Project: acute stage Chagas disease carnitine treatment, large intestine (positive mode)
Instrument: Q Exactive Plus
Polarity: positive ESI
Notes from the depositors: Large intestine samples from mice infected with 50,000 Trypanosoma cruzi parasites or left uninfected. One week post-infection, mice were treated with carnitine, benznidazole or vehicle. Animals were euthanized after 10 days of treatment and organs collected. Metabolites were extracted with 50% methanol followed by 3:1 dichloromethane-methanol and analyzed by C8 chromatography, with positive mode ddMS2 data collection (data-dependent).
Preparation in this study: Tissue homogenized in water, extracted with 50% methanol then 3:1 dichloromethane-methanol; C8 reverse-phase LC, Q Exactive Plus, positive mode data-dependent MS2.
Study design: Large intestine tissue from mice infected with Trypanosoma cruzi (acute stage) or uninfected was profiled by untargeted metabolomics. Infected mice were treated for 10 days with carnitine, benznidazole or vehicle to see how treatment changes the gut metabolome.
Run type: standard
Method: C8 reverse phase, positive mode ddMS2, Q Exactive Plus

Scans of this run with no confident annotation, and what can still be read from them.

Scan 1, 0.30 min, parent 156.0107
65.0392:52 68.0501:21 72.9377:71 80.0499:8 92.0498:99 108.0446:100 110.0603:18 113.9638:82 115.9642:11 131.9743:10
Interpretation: Likely formula C6H5NO2S ([M+H]+, ion C6H6NO2S+).
Peak formulas, by exact mass: 113.9638 = C3NO2S+ (C3H6 lost) | 108.0446 = C6H6NO+ (OS lost) | 92.0498 = C6H6N+ (O2S lost) | 80.0499 = C5H6N+ (CO2S lost) | 68.0501 = C4H6N+ (C2O2S lost) | 65.0392 = C5H5+ (CHNO2S lost)

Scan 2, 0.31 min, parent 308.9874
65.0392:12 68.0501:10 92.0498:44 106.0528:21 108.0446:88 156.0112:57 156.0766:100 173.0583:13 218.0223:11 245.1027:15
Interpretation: Tentative composition C9H10KN4O2S2+. This ion alone may not settle the call.
Peak formulas, by exact mass: 173.0583 = C9H7N3O+• | 156.0112 = C6H6NO2S+ | 108.0446 = C6H6NO+ | 106.0528 = C6H6N2+• | 92.0498 = C6H6N+ | 68.0501 = C4H6N+ | 65.0392 = C5H5+

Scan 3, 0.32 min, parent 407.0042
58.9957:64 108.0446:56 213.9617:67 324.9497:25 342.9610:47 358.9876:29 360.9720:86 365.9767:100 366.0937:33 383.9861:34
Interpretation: Reads as inorganic or metal-containing ion.

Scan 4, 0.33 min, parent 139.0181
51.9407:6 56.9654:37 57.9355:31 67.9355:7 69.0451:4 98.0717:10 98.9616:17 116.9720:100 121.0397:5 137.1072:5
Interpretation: Reads as inorganic or metal-containing ion.

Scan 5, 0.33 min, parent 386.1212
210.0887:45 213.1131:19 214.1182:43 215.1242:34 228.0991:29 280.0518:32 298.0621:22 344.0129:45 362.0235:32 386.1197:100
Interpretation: Losses from the precursor: C6H8O6 to 210.0887.

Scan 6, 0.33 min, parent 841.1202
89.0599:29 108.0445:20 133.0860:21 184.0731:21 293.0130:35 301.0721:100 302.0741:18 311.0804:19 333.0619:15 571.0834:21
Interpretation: Small ions: 108.0445 C6H6NO+, 89.0599 C4H9O2+. Commonly read as 89.0599 (polyethylene glycol unit), though other structures fit.

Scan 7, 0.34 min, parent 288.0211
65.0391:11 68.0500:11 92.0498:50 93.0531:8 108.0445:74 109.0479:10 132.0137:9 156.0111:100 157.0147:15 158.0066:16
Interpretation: [M+H]+ of C10H10ClN3O3S; a weak lead is Cc1onc(NS(=O)(=O)c2ccc(N)cc2)c1Cl or something close to it.
Peak formulas, by exact mass: 156.0111 = C6H6NO2S+ | 108.0445 = C6H6NO+ | 92.0498 = C6H6N+ | 68.0500 = C4H6N+ | 65.0391 = C5H5+
Possible structures for C10H10ClN3O3S [M+H]+ (probability): Cc1onc(NS(=O)(=O)c2ccc(N)cc2)c1Cl 0.39 | other 0.61

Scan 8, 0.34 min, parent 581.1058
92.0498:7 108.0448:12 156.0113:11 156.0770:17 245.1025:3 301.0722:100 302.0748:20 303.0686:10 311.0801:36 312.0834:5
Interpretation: Small ions: 156.0770 C6H10N3O2+, 108.0448 C6H6NO+, 92.0498 C6H6N+.

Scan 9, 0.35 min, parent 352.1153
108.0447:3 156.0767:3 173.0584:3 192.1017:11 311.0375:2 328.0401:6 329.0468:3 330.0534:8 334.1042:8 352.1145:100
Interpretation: Losses from the precursor: H2O to 334.1042. Small ions: 156.0767 C6H10N3O2+, 108.0447 C6H6NO+.

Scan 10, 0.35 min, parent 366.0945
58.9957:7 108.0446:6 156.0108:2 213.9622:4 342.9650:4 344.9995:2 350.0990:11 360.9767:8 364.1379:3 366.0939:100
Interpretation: Small ions: 108.0446 C6H6NO+.

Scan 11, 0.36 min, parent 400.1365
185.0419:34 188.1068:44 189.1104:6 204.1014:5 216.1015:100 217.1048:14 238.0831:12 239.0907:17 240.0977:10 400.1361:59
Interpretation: Likely formula C19H23NO7 ([M+Na]+, ion C19H23NNaO7+).
Peak formulas, by exact mass: 400.1361 = C19H23NNaO7+ (precursor) | 238.0831 = C12H14O5+• | 216.1015 = C13H14NO2+ | 204.1014 = C12H14NO2+ | 188.1068 = C12H14NO+ | 185.0419 = C6H10NaO5+

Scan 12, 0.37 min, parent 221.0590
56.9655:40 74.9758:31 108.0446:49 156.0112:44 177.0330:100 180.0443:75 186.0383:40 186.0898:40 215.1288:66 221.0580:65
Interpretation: Not annotated.

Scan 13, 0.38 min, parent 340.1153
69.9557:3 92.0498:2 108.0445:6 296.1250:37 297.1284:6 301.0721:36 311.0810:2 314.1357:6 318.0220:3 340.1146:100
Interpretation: Tentative composition C17H19NNaO5+. This ion alone may not settle the call.

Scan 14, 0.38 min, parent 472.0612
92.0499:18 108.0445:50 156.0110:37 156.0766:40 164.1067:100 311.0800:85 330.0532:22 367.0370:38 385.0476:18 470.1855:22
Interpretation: Likely formula C19H16F3N3O4S2 ([M+H]+, ion C19H17F3N3O4S2+). Likely class: Benzene and substituted derivatives.
Peak formulas, by exact mass: 311.0800 = C18H10F3N2+ | 164.1067 = C10H14NO+ | 156.0766 = C6H10N3O2+ | 108.0445 = C6H6NO+
Possible structures for C19H16F3N3O4S2 [M+H]+ (probability): 2,4-bis[(4-aminophenyl)sulfonyl]-5-(trifluoromethyl)aniline, Nc1ccc(S(=O)(=O)c2cc(S(=O)(=O)c3ccc(N)cc3)c(C(F)(F)F)cc2N)cc1 0.38 | other 0.62

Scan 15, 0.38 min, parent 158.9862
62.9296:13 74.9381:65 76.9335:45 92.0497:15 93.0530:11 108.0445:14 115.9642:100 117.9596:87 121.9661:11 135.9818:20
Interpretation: Reads as inorganic or metal-containing ion.

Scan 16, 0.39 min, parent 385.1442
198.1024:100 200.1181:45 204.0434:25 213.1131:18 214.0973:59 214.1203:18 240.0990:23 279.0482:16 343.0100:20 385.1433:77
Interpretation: Likely formula C18H20N6O2S ([M+H]+, ion C18H21N6O2S+).

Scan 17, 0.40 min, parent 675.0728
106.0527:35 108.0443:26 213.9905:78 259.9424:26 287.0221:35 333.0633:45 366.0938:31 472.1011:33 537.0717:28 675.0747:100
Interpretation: Not annotated.

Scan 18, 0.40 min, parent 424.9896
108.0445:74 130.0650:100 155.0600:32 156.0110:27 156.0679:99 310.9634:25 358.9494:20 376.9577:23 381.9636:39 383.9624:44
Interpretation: Small ions: 130.0650 C9H8N+, 108.0445 C6H6NO+. Commonly read as 130.0650 (indole methylene), though other structures fit.

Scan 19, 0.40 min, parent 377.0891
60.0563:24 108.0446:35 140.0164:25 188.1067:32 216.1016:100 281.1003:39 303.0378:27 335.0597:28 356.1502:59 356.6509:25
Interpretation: Small ions: 108.0446 C6H6NO+.

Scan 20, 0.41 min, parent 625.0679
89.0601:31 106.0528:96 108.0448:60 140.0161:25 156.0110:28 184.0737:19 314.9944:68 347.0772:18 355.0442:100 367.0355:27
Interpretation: Ranked ion formulas (unconfirmed): C17H27N2O19P2+, score 0.72. The first would be C17H26N2O19P2 as [M+H]+. Under C17H27N2O19P2+: fragment formulas: 355.0442 C11H16O11P+, 347.0772 C9H21N2O8P2+, 184.0737 C5H15NO4P+, 108.0448 C6H6NO+, 89.0601 C4H9O2+.

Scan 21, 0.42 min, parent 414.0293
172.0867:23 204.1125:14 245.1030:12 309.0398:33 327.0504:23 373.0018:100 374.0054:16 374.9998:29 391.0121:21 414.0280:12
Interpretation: Ranked ion formulas (unconfirmed): C14H17NNaO8S2+, score 0.17. Small ions: 172.0867 C10H10N3+.

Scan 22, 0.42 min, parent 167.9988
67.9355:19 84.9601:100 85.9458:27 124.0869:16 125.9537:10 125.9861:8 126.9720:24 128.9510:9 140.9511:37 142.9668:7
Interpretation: Reads as inorganic or metal-containing ion.

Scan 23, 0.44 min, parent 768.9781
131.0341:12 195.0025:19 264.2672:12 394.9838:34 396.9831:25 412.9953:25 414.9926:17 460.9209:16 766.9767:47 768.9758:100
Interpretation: Unassigned.

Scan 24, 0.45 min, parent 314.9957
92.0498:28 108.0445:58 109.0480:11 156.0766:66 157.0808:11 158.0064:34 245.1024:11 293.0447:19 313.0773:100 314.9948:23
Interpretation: Small ions: 108.0445 C6H6NO+, 92.0498 C6H6N+.

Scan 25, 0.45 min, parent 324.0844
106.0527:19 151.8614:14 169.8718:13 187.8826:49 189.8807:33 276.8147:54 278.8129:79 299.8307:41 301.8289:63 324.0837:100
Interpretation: Unknown.

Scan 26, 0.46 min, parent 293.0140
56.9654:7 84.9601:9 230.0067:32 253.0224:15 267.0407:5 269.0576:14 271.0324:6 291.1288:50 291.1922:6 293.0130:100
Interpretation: Ion formula C9H10N4NaO2S2+; adduct and structure open. This ion alone may not settle the call.

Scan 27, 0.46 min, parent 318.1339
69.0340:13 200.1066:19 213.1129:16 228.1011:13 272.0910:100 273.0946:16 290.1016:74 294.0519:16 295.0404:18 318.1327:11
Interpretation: Small ions: 69.0340 C4H5O+.

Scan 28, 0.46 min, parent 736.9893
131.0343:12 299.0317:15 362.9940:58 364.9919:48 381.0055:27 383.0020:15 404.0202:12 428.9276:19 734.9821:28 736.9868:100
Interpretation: Small ions: 131.0343 C5H7O4+.

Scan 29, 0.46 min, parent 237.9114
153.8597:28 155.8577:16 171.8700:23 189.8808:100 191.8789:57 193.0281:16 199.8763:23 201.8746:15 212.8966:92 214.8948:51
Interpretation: Reads as inorganic or metal-containing ion.

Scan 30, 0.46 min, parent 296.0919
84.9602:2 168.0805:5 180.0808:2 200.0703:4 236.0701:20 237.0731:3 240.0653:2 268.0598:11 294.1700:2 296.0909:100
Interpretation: Losses from the precursor: C2H4 to 268.0598, C2H4O2 to 236.0701.

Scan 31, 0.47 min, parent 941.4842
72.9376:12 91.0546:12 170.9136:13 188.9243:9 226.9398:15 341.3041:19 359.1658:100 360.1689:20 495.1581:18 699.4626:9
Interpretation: Small ions: 91.0546 C7H7+.

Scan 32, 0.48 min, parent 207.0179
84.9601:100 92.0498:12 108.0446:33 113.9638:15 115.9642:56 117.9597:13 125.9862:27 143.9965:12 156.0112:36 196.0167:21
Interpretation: Unknown.

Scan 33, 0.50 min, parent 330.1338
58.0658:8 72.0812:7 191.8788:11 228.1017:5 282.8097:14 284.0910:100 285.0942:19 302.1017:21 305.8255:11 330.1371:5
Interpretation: Ion formula C18H20NO5+; adduct and structure open. This scan alone may not settle the call.

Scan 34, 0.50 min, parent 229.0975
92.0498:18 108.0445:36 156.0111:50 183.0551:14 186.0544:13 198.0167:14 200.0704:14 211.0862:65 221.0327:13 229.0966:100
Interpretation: Tentative composition C13H13N2O2+.
Peak formulas, by exact mass: 229.0966 = C13H13N2O2+ (precursor) | 211.0862 = C13H11N2O+ (H2O lost) | 200.0704 = C12H10NO2+ (CH3N lost) | 186.0544 = C11H8NO2+ (C2H5N lost) | 183.0551 = C11H7N2O+ (C2H6O lost) | 108.0445 = C6H6NO+ | 92.0498 = C6H6N+
